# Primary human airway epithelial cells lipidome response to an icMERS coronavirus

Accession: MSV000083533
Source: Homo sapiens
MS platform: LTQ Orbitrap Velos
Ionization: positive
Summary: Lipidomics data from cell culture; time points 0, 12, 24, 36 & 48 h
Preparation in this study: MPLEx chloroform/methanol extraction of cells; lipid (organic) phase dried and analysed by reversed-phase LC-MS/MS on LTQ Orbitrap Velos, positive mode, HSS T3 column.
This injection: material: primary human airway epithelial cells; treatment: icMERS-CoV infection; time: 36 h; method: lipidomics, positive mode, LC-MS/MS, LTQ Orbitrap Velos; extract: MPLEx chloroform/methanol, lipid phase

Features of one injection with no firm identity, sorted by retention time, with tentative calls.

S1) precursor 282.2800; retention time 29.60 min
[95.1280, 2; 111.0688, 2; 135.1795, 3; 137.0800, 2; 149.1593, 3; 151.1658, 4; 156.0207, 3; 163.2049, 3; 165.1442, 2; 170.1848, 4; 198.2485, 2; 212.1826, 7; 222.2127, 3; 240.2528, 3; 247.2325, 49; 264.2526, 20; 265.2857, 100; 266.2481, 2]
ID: Ion formula C18H36NO+; adduct and structure open. This scan alone may not settle the call. Much of the strong signal is not assigned to this ion.

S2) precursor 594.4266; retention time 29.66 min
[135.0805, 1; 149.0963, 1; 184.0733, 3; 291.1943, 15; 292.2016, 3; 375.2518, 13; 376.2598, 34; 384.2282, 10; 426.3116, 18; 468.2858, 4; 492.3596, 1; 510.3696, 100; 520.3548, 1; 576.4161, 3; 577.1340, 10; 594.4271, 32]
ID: Ranked ion formulas (unconfirmed): C34H61NO5P+, score 0.35. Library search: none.

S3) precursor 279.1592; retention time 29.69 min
[105.0338, 1; 106.8865, 1; 109.1015, 2; 133.9690, 1; 149.0234, 100 = C8H5O3+; 180.9729, 1]
ID: Tentatively Dibutyl phthalate, CCCCOC(=O)c1ccccc1C(=O)OCCCC or a related isomer (C16H22O4, [M+H]+). Likely class: Benzene and substituted derivatives.
Possible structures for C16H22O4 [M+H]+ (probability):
- Dibutyl phthalate, CCCCOC(=O)c1ccccc1C(=O)OCCCC: 0.52
- Octyl hydrogen phthalate, CCCCCCCCOC(=O)c1ccccc1C(=O)O: 0.06
- Diisobutyl phthalate, CC(C)COC(=O)c1ccccc1C(=O)OCC(C)C: 0.05
- not listed: 0.37

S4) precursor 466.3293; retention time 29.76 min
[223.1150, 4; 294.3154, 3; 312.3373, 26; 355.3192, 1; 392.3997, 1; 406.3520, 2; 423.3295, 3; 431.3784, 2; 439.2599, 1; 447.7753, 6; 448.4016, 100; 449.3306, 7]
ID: Ion formula C23H49NO6P+; adduct and structure open. This scan alone may not settle the call. Much of the strong signal is not assigned to this ion.

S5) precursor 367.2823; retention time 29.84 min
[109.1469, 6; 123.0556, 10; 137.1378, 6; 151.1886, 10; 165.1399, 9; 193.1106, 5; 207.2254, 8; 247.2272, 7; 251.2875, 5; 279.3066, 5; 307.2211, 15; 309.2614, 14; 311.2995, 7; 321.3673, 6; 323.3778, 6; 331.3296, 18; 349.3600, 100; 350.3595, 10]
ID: Ion formula C22H39O4+; adduct and structure open. This scan alone may not settle the call. Much of the strong signal is not assigned to this ion.

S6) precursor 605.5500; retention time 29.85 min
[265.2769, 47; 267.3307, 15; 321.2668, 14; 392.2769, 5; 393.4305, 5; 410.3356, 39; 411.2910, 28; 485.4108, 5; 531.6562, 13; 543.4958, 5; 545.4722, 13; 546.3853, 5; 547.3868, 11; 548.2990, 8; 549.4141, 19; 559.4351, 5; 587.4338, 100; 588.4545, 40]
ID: Ion formula C39H73O4+; adduct and structure open. This scan alone may not settle the call.

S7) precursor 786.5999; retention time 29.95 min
[184.0239, 100 = C7H6NO5+; 311.3130, 12; 504.3534, 2; 522.4496, 3; 601.6328, 13; 666.1809, 4; 667.3485, 2; 688.6433, 2; 701.5173, 5; 702.5248, 1; 725.6915, 1; 726.5391, 3; 727.5677, 4 = C42H80O7P+ (loss of C2H5NO); 728.6188, 4; 767.9347, 2; 768.6033, 8; 769.6786, 28; 770.3799, 1]
ID: Best ion formula, uncertain: C44H85NO8P+.

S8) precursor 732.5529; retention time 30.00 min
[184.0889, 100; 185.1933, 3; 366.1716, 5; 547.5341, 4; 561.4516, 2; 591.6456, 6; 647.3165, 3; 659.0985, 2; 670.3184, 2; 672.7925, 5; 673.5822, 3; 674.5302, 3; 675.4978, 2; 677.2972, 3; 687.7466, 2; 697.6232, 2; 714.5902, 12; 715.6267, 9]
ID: Best ion formula, uncertain: C40H79NO8P+.

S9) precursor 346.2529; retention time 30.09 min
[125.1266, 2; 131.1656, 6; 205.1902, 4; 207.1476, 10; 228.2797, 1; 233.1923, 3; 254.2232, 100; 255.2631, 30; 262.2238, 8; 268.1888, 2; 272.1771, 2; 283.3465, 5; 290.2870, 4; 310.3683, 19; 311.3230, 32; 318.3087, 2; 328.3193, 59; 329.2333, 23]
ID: Best ion formula, uncertain: C25H32N+. This scan alone may not settle the call. Much of the strong signal is not assigned to this ion.

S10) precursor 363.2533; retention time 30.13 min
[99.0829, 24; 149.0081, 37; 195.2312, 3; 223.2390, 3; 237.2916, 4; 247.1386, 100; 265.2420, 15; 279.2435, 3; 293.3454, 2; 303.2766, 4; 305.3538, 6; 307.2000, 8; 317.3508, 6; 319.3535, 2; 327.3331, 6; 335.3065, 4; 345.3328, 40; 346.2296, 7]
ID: Best ion formula, uncertain: C22H35O4+. Much of the strong signal is not assigned to this ion.

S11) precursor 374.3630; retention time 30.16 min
[104.0710, 1; 118.0864, 5 = C5H12NO2+; 122.0813, 13 = C4H12NO3+; 132.1019, 1; 255.2323, 1; 294.3167, 1; 312.3260, 2; 326.3420, 52 = C21H44NO+ (loss of CH4O2); 330.3375, 1; 338.3402, 1; 356.1960, 1; 356.3530, 6 = C22H46NO2+ (loss of H2O); 374.3633, 100 = precursor]
ID: Tentatively N,N-bis(2-hydroxyethyl)octadecan-1-amine oxide, CCCCCCCCCCCCCCCCCC[N+]([O-])(CCO)CCO or a related isomer (C22H47NO3, [M+H]+). Likely class: Organonitrogen compounds.
Possible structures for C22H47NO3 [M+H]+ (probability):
- N,N-bis(2-hydroxyethyl)octadecan-1-amine oxide, CCCCCCCCCCCCCCCCCC[N+]([O-])(CCO)CCO: 0.64
- not listed: 0.36

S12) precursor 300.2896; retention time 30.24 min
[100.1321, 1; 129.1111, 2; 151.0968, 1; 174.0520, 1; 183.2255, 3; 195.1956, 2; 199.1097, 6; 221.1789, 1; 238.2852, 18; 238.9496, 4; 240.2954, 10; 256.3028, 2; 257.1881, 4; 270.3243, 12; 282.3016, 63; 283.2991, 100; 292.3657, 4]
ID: Ion formula C18H38NO2+; adduct and structure open. Much of the strong signal is not assigned to this ion.

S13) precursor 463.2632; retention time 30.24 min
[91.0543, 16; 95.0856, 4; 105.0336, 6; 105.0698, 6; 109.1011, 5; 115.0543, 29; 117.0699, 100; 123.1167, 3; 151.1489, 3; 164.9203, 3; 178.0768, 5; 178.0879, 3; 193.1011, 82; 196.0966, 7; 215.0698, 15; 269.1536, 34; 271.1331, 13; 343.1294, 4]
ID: By mass alone: 117.0699 C9H9+, 115.0543 C9H7+, 109.1011 C8H13+, 105.0698 C8H9+, 91.0543 C7H7+. Often a marker: 91.0543 (benzyl or tropylium); isomers are possible. Ranked ion formulas (unconfirmed): C25H39N2O4S+, score 0.17; C21H39N2O9+, score 0.08. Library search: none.

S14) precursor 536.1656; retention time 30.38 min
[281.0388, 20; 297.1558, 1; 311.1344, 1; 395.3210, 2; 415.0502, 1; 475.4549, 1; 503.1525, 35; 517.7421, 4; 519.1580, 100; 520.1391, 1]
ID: Likely siloxane background ion. This scan alone may not settle the call.

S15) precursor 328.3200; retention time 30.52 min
[91.0543, 1; 95.0857, 2 = C7H11+; 97.1012, 2 = C7H13+; 105.0335, 1; 105.0698, 1; 109.1013, 2 = C8H13+; 111.1170, 1; 117.0698, 1; 123.1168, 1; 137.1326, 1; 207.1164, 1; 267.2684, 3 = C18H35O+ (loss of C2H7NO); 282.3162, 2 = C19H40N+ (loss of CH2O2); 300.3257, 3 = C19H42NO+ (loss of CO); 310.3107, 34 = C20H40NO+ (loss of H2O); 310.3505, 1; 311.2948, 23 = C20H39O2+ (loss of NH3); 328.3211, 100 = precursor]
ID: [M+H]+ of C20H41NO2; probably NAE 18:0, CCCCCCCCCCCCCCCCCC(=O)NCCO or a near isomer.
Possible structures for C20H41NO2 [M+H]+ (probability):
- NAE 18:0, CCCCCCCCCCCCCCCCCC(=O)NCCO: 0.83
- not listed: 0.17
